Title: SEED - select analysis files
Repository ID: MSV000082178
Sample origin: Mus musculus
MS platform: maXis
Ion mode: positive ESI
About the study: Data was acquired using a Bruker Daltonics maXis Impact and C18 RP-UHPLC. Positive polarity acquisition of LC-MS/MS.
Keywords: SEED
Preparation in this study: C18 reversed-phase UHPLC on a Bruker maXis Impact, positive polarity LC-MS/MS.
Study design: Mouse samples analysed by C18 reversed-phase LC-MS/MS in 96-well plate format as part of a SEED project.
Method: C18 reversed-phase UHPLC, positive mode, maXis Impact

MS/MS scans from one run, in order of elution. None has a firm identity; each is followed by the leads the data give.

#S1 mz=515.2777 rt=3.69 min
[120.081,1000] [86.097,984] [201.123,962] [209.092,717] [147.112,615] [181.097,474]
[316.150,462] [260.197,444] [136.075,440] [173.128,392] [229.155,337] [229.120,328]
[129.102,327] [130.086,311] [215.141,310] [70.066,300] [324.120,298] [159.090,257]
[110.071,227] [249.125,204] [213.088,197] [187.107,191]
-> Fragments with one fitting formula: 147.112 C6H15N2O2+, 129.102 C6H13N2O+, 86.097 C5H12N+, 70.066 C4H8N+.

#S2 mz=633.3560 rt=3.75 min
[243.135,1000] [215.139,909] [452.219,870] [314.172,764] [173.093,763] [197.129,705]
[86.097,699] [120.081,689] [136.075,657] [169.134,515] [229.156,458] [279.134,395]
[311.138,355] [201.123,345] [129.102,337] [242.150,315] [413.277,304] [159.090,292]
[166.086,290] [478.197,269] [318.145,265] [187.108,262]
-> Fragments with one fitting formula: 169.134 C9H17N2O+, 129.102 C6H13N2O+, 86.097 C5H12N+.

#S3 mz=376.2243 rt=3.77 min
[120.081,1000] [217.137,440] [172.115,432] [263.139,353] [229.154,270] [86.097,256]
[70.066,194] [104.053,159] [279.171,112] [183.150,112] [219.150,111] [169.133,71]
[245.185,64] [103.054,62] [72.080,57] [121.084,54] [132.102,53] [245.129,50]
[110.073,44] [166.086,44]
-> Fragments with one fitting formula: 169.133 C9H17N2O+, 132.102 C6H14NO2+, 103.054 C8H7+, 86.097 C5H12N+, 72.080 C4H10N+, 70.066 C4H8N+.

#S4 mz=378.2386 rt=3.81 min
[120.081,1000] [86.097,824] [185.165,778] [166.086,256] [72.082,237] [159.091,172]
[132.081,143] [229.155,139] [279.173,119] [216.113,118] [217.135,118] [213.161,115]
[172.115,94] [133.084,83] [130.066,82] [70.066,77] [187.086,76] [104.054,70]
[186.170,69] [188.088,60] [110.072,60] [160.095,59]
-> Tentatively Val-Ile-Phe, CCC(C)C(NC(=O)C(N)C(C)C)C(=O)NC(Cc1ccccc1)C(=O)O or a related isomer (C20H31N3O4, [M+H]+). Likely class: Polypeptides.
Possible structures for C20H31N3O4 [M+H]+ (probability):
  Val-Leu-Phe, CC(C)CC(NC(=O)C(N)C(C)C)C(=O)NC(Cc1ccccc1)C(=O)O: 19%
  Val-Ile-Phe, CCC(C)C(NC(=O)C(N)C(C)C)C(=O)NC(Cc1ccccc1)C(=O)O: 8%
  none of these: 73%
Annotated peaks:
  279.173 C18H21N3+•
  229.155 C11H21N2O3+
  216.113 C12H14N3O+
  185.165 C10H21N2O+
  166.086 C9H12NO2+
  159.091 C10H11N2+
  132.081 C9H10N+
  130.066 C9H8N+
  110.072 C5H8N3+
  86.097 C5H12N+
  72.082 C4H10N+
  70.066 C4H8N+

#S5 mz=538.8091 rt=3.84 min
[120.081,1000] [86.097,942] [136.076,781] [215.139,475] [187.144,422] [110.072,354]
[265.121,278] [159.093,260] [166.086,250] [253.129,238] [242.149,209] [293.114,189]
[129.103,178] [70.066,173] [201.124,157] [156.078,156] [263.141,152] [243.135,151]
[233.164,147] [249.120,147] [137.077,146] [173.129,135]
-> Fragments with one fitting formula: 136.076 C8H10NO+, 86.097 C5H12N+, 70.066 C4H8N+.

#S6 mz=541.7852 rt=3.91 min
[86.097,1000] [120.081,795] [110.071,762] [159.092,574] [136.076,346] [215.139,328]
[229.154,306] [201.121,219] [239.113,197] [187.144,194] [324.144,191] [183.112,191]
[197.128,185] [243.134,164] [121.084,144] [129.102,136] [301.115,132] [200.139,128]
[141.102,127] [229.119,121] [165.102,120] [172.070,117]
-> Fragments with one fitting formula: 165.102 C9H13N2O+, 159.092 C10H11N2+, 141.102 C7H13N2O+, 136.076 C8H10NO+, 110.071 C5H8N3+, 86.097 C5H12N+.

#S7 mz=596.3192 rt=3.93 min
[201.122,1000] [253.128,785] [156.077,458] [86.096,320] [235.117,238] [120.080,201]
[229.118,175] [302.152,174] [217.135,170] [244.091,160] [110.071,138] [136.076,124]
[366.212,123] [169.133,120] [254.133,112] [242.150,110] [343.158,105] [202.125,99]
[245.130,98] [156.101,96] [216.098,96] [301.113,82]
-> Fragments with one fitting formula: 169.133 C9H17N2O+, 156.077 C6H10N3O2+, 136.076 C8H10NO+, 110.071 C5H8N3+, 86.096 C5H12N+.

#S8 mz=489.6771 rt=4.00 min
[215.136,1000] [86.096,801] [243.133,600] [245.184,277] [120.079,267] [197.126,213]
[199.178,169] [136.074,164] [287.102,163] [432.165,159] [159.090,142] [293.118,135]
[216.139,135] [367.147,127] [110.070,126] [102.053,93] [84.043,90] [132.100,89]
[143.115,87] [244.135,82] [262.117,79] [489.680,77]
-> Not annotated.
